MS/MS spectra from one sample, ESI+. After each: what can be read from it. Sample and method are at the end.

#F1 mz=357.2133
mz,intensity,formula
70.065,59,C4H8N+
84.044,6,C4H6NO+
86.096,16,C5H12N+
129.102,4,C6H13N2O+
130.050,8,C5H8NO3+
147.077,34,C5H11N2O3+
183.149,16,C10H19N2O+ loss of C6H10N2O4
211.144,12,C11H19N2O2+ loss of C5H10N2O3
227.103,7,C10H15N2O4+ loss of C6H14N2O
244.130,100,C10H18N3O4+ loss of C6H11NO
245.133,13,
357.215,4,C16H29N4O5+ (precursor)
Result: Tentatively Ile-Pro-Gln, CCC(C)C(N)C(=O)N1CCCC1C(=O)NC(CCC(N)=O)C(=O)O or a related isomer (C16H28N4O5, [M+H]+). Confidence 0.53. tR 348 s.
Possible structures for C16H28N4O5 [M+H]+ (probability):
Ile-Pro-Gln, CCC(C)C(N)C(=O)N1CCCC1C(=O)NC(CCC(N)=O)C(=O)O 0.38
Leu-Pro-Gln, CC(C)CC(N)C(=O)N1CCCC1C(=O)NC(CCC(N)=O)C(=O)O 0.20
other 0.42

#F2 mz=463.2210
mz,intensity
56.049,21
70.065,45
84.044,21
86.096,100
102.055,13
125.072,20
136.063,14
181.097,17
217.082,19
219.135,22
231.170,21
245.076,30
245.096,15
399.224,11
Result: Low-mass fragments fit 125.072 C6H9N2O+, 102.055 C4H8NO2+, 86.096 C5H12N+, 70.065 C4H8N+, 56.049 C3H6N+. tR 340 s.

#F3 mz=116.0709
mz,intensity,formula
55.935,11,
60.986,11,
67.933,11,
70.064,100,C4H8N+ loss of CH2O2
71.069,17,
72.986,13,
78.035,11,
84.047,12,
85.028,12,C4H5O2+ loss of CH5N
89.037,15,
Result: [M+H]+ of C5H9NO2; best candidate, uncertain: Proline, O=C(O)C1CCCN1. Class: Carboxylic acids and derivatives. Confidence 0.61. tR 350 s.
Possible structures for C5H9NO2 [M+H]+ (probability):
Proline, O=C(O)C1CCCN1 0.61
2-amino-3-methylbut-3-enoic acid, C=C(C)C(N)C(=O)O 0.04
other 0.35

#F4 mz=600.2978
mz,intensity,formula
70.064,15,
72.081,47,C4H10N+
84.045,14,C4H6NO+
84.080,86,C5H10N+
86.095,11,
129.102,100,C6H13N2O+
130.106,17,
136.040,16,C7H6NO2+
136.062,12,C5H6N5+
240.133,26,C9H16N6O2+•
262.105,21,
339.204,31,C16H27N4O4+
453.246,12,
600.298,83,C25H42N7O10+ (precursor)
Result: C25H42N7O10+; most likely C25H41N7O10 as [M+H]+. No structure assigned. Confidence 0.90. tR 342 s.
Possible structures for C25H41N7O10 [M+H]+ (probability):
CC(C)C(NC(=O)C(CCCCN)NC(=O)C1CCC(=O)N1)C(=O)NC(CC(N)=O)C(=O)NC(CCC(=O)O)C(=O)O (in silico) 0.18
other 0.82

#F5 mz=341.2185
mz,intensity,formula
70.065,100,C4H8N+
71.068,7,
84.079,26,
86.096,31,C5H12N+
102.056,7,
110.071,8,C5H8N3+
129.104,12,
136.075,7,
147.111,7,
183.152,8,
227.101,18,
230.112,6,
234.146,6,C9H20N3O4+ loss of C7H9N
244.165,16,C11H22N3O3+ loss of C5H7NO
Result: [M+H]+ of C16H28N4O4; probably prolylprolyllysine, NCCCCC(NC(=O)C1CCCN1C(=O)C1CCCN1)C(=O)O or a near isomer. Confidence 0.75. tR 349 s.
Possible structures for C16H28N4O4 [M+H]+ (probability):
prolylprolyllysine, NCCCCC(NC(=O)C1CCCN1C(=O)C1CCCN1)C(=O)O 0.30
other 0.70

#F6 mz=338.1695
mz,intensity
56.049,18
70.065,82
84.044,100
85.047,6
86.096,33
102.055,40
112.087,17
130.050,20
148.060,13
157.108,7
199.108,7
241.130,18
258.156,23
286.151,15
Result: Low-mass fragments fit 157.108 C6H13N4O+, 130.050 C5H8NO3+, 112.087 C5H10N3+, 102.055 C4H8NO2+, 86.096 C5H12N+, 84.044 C4H6NO+, 70.065 C4H8N+. tR 345 s.

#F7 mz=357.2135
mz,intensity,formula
70.065,51,C4H8N+
84.044,6,C4H6NO+
84.080,3,
86.096,17,C5H12N+
129.102,10,C6H13N2O+
130.050,8,C5H8NO3+
147.077,26,C5H11N2O3+
183.150,12,C10H19N2O+ loss of C6H10N2O4
211.145,9,C11H19N2O2+ loss of C5H10N2O3
227.104,4,C10H15N2O4+ loss of C6H14N2O
240.134,3,
244.129,100,C10H18N3O4+ loss of C6H11NO
245.133,8,
357.213,4,C16H29N4O5+ (precursor)
Result: Tentatively Ile-Pro-Gln, CCC(C)C(N)C(=O)N1CCCC1C(=O)NC(CCC(N)=O)C(=O)O or a related isomer (C16H28N4O5, [M+H]+). Confidence 0.53. tR 345 s.
Possible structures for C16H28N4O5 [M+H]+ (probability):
Ile-Pro-Gln, CCC(C)C(N)C(=O)N1CCCC1C(=O)NC(CCC(N)=O)C(=O)O 0.38
Leu-Pro-Gln, CC(C)CC(N)C(=O)N1CCCC1C(=O)NC(CCC(N)=O)C(=O)O 0.20
other 0.42

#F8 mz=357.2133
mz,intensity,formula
70.065,54,C4H8N+
84.044,6,C4H6NO+
86.096,14,C5H12N+
129.102,4,C6H13N2O+
130.050,9,C5H8NO3+
147.077,33,C5H11N2O3+
183.149,16,C10H19N2O+ loss of C6H10N2O4
211.144,11,C11H19N2O2+ loss of C5H10N2O3
227.103,7,C10H15N2O4+ loss of C6H14N2O
244.130,100,C10H18N3O4+ loss of C6H11NO
245.132,12,
Result: Tentatively Ile-Pro-Gln, CCC(C)C(N)C(=O)N1CCCC1C(=O)NC(CCC(N)=O)C(=O)O or a related isomer (C16H28N4O5, [M+H]+). Confidence 0.53. tR 348 s.
Possible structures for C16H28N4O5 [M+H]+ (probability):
Ile-Pro-Gln, CCC(C)C(N)C(=O)N1CCCC1C(=O)NC(CCC(N)=O)C(=O)O 0.38
Leu-Pro-Gln, CC(C)CC(N)C(=O)N1CCCC1C(=O)NC(CCC(N)=O)C(=O)O 0.20
other 0.42

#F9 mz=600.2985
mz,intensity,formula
72.081,29,C4H10N+
84.044,16,C4H6NO+
84.080,69,C5H10N+
86.096,10,C5H12N+
97.029,9,C5H5O2+
129.103,100,C6H13N2O+
136.040,21,C7H6NO2+
136.062,10,
222.124,9,C11H16N3O2+
240.135,16,C11H18N3O3+
262.103,19,
339.200,12,
583.268,9,
600.297,64,C25H42N7O10+ (precursor)
Result: C25H42N7O10+; most likely C25H41N7O10 as [M+H]+. No structure assigned. Class: Peptidomimetics. Confidence 0.90. tR 342 s.
Possible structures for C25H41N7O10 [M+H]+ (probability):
CC(C)C(NC(=O)C(CCCCN)NC(=O)C1CCC(=O)N1)C(=O)NC(CC(N)=O)C(=O)NC(CCC(=O)O)C(=O)O (in silico) 0.18
other 0.82

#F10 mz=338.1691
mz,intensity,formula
56.049,14,C3H6N+
70.065,96,C4H8N+
84.044,100,C4H6NO+
84.081,6,C5H10N+
86.096,22,C5H12N+
102.055,35,C4H8NO2+
112.087,15,C5H10N3+
130.050,26,C5H8NO3+
148.060,10,C5H10NO4+ loss of C9H15N2NaO
157.109,10,
199.108,6,C9H15N2O3+ loss of C5H10NNaO2
241.130,15,
258.156,14,
286.150,10,
Result: Best ion formula, uncertain: C14H25N3NaO5+. This ion alone may not settle the call. Confidence 0.50. tR 344 s.

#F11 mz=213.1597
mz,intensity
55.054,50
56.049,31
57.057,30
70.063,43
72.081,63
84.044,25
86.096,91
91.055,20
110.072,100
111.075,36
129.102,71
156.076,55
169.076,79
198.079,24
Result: Best ion formula, uncertain: C11H21N2O2+. tR 346 s.

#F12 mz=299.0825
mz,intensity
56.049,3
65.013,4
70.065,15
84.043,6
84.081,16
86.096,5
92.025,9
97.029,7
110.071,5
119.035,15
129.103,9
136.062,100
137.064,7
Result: Low-mass fragments fit 119.035 C5H3N4+, 110.071 C5H8N3+, 97.029 C5H5O2+, 92.025 C4H2N3+, 84.081 C5H10N+, 70.065 C4H8N+. tR 342 s.

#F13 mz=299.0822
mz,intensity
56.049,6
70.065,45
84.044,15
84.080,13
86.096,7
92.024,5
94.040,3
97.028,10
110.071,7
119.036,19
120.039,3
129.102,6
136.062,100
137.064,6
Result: Low-mass fragments fit 129.102 C6H13N2O+, 110.071 C5H8N3+, 92.024 C4H2N3+, 84.080 C5H10N+, 84.044 C4H6NO+, 70.065 C4H8N+, 56.049 C3H6N+. tR 343 s.

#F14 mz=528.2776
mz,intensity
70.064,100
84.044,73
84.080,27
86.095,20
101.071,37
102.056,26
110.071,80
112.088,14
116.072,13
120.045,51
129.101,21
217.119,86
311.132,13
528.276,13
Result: Low-mass fragments fit 110.071 C5H8N3+, 102.056 C4H8NO2+, 101.071 C4H9N2O+, 84.080 C5H10N+, 84.044 C4H6NO+. tR 346 s.

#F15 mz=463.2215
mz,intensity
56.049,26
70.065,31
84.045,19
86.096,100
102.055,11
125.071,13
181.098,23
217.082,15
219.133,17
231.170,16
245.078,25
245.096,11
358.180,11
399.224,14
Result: Low-mass fragments fit 102.055 C4H8NO2+, 86.096 C5H12N+, 84.045 C4H6NO+, 70.065 C4H8N+, 56.049 C3H6N+. tR 341 s.

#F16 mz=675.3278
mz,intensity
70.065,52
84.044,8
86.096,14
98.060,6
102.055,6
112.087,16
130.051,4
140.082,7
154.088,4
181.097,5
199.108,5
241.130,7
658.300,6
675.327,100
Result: Neutral losses: NH3 to 658.300. Low-mass fragments fit 140.082 C6H10N3O+, 112.087 C5H10N3+, 102.055 C4H8NO2+, 86.096 C5H12N+, 84.044 C4H6NO+, 70.065 C4H8N+. tR 344 s.

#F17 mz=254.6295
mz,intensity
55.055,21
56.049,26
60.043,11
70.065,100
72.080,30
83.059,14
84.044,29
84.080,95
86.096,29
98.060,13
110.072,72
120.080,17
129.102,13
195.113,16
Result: No confident match or formula. tR 347 s.

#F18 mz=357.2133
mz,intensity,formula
70.065,100,C4H8N+
72.080,5,C4H10N+
84.044,15,C4H6NO+
84.081,21,C5H10N+
86.096,19,C5H12N+
129.103,17,C6H13N2O+
130.050,13,C5H8NO3+
147.076,31,C5H11N2O3+
183.150,12,C10H19N2O+ loss of C6H10N2O4
211.145,8,C11H19N2O2+ loss of C5H10N2O3
227.103,8,C10H15N2O4+ loss of C6H14N2O
244.130,97,C10H18N3O4+ loss of C6H11NO
245.134,8,
357.214,5,C16H29N4O5+ (precursor)
Result: Tentatively Ile-Pro-Gln, CCC(C)C(N)C(=O)N1CCCC1C(=O)NC(CCC(N)=O)C(=O)O or a related isomer (C16H28N4O5, [M+H]+). Confidence 0.52. tR 345 s.
Possible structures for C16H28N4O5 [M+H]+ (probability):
Leu-Pro-Gln, CC(C)CC(N)C(=O)N1CCCC1C(=O)NC(CCC(N)=O)C(=O)O 0.24
Ile-Pro-Gln, CCC(C)C(N)C(=O)N1CCCC1C(=O)NC(CCC(N)=O)C(=O)O 0.15
other 0.61

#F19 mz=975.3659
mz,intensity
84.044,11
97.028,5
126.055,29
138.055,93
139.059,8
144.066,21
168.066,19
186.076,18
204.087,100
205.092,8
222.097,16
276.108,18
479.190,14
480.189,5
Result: Low-mass fragments fit 168.066 C8H10NO3+, 144.066 C6H10NO3+, 138.055 C7H8NO2+, 126.055 C6H8NO2+. tR 340 s.

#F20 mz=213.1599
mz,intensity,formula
55.053,22,C4H7+ loss of C7H14N2O2
56.049,15,C3H6N+ loss of C8H15NO2
72.080,33,C4H10N+ loss of C7H11NO2
83.061,21,C4H7N2+ loss of C7H14O2
86.096,100,C5H12N+ loss of C6H9NO2
93.044,12,C5H5N2+ loss of C6H16O2
110.072,75,
129.102,23,C6H13N2O+ loss of C5H8O
130.066,13,
156.076,57,
157.081,18,
169.078,14,
170.083,24,
198.079,19,
Result: Best ion formula, uncertain: C11H21N2O2+. A better scan would help confirm this. Confidence 0.81. tR 346 s.

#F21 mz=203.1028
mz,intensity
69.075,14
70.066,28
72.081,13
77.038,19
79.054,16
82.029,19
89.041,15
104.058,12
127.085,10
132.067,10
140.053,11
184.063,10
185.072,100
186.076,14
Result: Best ion formula, uncertain: C8H15N2O4+. A better scan would help confirm this. tR 349 s.

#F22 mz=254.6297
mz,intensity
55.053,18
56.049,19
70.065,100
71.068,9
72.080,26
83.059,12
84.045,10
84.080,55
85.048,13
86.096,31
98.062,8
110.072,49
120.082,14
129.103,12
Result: No confident match or formula. tR 348 s.

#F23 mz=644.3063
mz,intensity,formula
56.049,37,C3H6N+
70.065,71,C4H8N+
84.044,16,C4H6NO+
84.081,14,C5H10N+
86.095,16,
127.087,9,C6H11N2O+
130.087,14,C6H12NO2+
147.114,10,C6H15N2O2+
244.129,11,C10H18N3O4+
244.166,32,C11H22N3O3+
330.113,14,
357.214,18,
580.310,33,C26H42N7O8+ loss of CH4OS
644.305,100,C27H46N7O9S+ (precursor)
Result: Best ion formula, uncertain: C27H46N7O9S+. Confidence 0.51. tR 351 s.

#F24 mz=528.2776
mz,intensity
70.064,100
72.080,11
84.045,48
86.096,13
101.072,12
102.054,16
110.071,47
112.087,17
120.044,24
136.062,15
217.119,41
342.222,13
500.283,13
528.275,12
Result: Neutral losses: CO to 500.283. Low-mass fragments fit 136.062 C5H6N5+, 112.087 C5H10N3+, 110.071 C5H8N3+, 101.072 C4H9N2O+, 86.096 C5H12N+, 84.045 C4H6NO+, 72.080 C4H10N+. tR 346 s.

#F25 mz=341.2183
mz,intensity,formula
70.065,100,C4H8N+
72.081,11,C4H10N+
84.081,18,C5H10N+
86.096,27,C5H12N+
102.057,5,
110.071,12,C5H8N3+
129.103,6,C6H13N2O+
130.051,9,C5H8NO3+
151.049,5,
156.078,6,C6H10N3O2+ loss of C10H19NO2
227.105,5,
230.114,6,C9H16N3O4+ loss of C7H13N
244.166,29,C11H22N3O3+ loss of C5H7NO
341.217,8,C16H29N4O4+ (precursor)
Result: Tentatively prolylprolyllysine, NCCCCC(NC(=O)C1CCCN1C(=O)C1CCCN1)C(=O)O or a related isomer (C16H28N4O4, [M+H]+). Confidence 0.67. tR 349 s.
Possible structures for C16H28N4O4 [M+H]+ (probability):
prolylprolyllysine, NCCCCC(NC(=O)C1CCCN1C(=O)C1CCCN1)C(=O)O 0.67
other 0.33

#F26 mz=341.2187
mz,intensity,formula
55.054,6,C4H7+
56.049,10,C3H6N+
70.065,100,C4H8N+
72.081,11,C4H10N+
84.044,13,C4H6NO+
84.081,23,C5H10N+
86.097,29,C5H12N+
98.058,6,
110.072,14,C5H8N3+
126.055,6,C6H8NO2+
129.103,10,C6H13N2O+
147.111,7,
244.165,20,C11H22N3O3+ loss of C5H7NO
341.218,7,C16H29N4O4+ (precursor)
Result: [M+H]+ of C16H28N4O4; probably prolylprolyllysine, NCCCCC(NC(=O)C1CCCN1C(=O)C1CCCN1)C(=O)O or a near isomer. Class: Polypeptides. Confidence 0.75. tR 348 s.
Possible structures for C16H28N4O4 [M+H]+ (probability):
prolylprolyllysine, NCCCCC(NC(=O)C1CCCN1C(=O)C1CCCN1)C(=O)O 0.30
other 0.70

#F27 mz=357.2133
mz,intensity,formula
70.065,47,C4H8N+
84.044,5,C4H6NO+
86.096,12,C5H12N+
129.103,5,C6H13N2O+
130.050,7,C5H8NO3+
147.077,30,C5H11N2O3+
183.149,13,C10H19N2O+ loss of C6H10N2O4
211.145,10,C11H19N2O2+ loss of C5H10N2O3
227.103,6,C10H15N2O4+ loss of C6H14N2O
244.130,100,C10H18N3O4+ loss of C6H11NO
245.133,10,
Result: Tentatively Ile-Pro-Gln, CCC(C)C(N)C(=O)N1CCCC1C(=O)NC(CCC(N)=O)C(=O)O or a related isomer (C16H28N4O5, [M+H]+). Confidence 0.53. tR 347 s.
Possible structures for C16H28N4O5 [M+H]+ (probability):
Ile-Pro-Gln, CCC(C)C(N)C(=O)N1CCCC1C(=O)NC(CCC(N)=O)C(=O)O 0.38
Leu-Pro-Gln, CC(C)CC(N)C(=O)N1CCCC1C(=O)NC(CCC(N)=O)C(=O)O 0.20
other 0.42

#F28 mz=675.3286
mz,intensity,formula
60.055,3,
70.065,34,C4H8N+
84.044,10,C4H6NO+
86.096,14,C5H12N+
98.061,3,C5H8NO+
102.055,4,C4H8NO2+
112.087,19,C5H10N3+
115.086,4,
130.050,3,C5H8NO3+
157.107,3,
198.123,4,C9H16N3O2+
199.109,6,C9H15N2O3+
241.130,6,
675.328,100,C27H47N8O12+ (precursor)
Result: Best ion formula, uncertain: C27H47N8O12+. Confidence 0.56. tR 345 s.

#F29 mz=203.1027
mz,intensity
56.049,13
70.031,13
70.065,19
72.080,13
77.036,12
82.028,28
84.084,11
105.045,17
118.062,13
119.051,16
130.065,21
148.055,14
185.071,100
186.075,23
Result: Best ion formula, uncertain: C8H15N2O4+. Much of the strong signal is not assigned to this ion. tR 349 s.

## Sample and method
Organism or sample type: Pseudomonas aeruginosa
MS platform: timsTOF Pro
Time: grown to OD600 about 2
Strain: isolate CH4591
Method: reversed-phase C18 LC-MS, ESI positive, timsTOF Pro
Medium: LB medium
Material: bacterial cell pellet
Extract: methanol
Data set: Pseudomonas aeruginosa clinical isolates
Tags: Pseudomonas aeruginosa
